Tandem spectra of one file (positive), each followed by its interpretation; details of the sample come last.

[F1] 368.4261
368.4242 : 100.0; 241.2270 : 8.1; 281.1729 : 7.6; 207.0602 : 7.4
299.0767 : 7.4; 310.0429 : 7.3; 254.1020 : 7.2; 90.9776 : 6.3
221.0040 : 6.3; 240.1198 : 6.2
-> Best ion formula, uncertain: C25H54N+. RT 9.7 min.

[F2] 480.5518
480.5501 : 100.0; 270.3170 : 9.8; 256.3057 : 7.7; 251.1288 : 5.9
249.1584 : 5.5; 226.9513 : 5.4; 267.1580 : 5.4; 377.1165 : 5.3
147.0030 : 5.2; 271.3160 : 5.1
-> Best ion formula, uncertain: C33H70N+. RT 9.7 min.

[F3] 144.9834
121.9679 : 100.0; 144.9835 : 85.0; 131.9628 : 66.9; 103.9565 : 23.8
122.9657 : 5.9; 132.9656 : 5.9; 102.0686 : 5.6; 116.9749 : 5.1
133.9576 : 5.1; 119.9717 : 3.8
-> Likely inorganic or metal-containing ion. (p = 0.80). RT 9.7 min.

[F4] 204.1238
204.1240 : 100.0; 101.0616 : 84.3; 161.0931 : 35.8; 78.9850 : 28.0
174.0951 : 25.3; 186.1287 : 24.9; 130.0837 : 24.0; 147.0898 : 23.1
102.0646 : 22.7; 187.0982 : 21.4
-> Best ion formula, uncertain: C9H18NO4+. A better scan would help confirm this. RT 9.7 min.

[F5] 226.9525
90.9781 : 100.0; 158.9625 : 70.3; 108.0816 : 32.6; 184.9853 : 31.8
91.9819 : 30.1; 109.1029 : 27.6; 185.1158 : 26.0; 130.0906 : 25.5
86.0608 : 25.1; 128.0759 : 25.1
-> No formula scored well. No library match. RT 9.7 min.

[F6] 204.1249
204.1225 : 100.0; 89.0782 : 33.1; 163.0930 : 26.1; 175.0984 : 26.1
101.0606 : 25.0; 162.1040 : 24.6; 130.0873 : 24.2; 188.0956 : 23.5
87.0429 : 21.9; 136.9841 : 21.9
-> Fragments with one fitting formula: 130.0873 C6H12NO2+, 101.0606 C5H9O2+. No formula scored well. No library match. RT 9.8 min.

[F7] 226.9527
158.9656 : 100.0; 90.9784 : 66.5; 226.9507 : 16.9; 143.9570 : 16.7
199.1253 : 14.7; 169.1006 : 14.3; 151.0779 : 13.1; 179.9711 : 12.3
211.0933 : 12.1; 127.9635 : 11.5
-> Probably not a sample metabolite as such: salt cluster ion, C3HO4F3Na3+. A better scan would help confirm this. (p = 0.93). RT 9.8 min.

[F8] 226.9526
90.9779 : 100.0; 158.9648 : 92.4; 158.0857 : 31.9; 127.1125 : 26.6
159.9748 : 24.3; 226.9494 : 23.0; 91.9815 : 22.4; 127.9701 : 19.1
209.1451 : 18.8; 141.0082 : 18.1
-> Probably not a sample metabolite as such: salt cluster ion, C3HO4F3Na3+. A better scan would help confirm this. (p = 0.93). RT 9.9 min.

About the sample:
Source: Homo sapiens
Acquired on: maXis
Preparation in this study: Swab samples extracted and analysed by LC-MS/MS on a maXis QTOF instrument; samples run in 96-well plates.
Material: skin of right hand
Data set: Amazon skin and environmental samples
Tags: Amazon, skin, environment
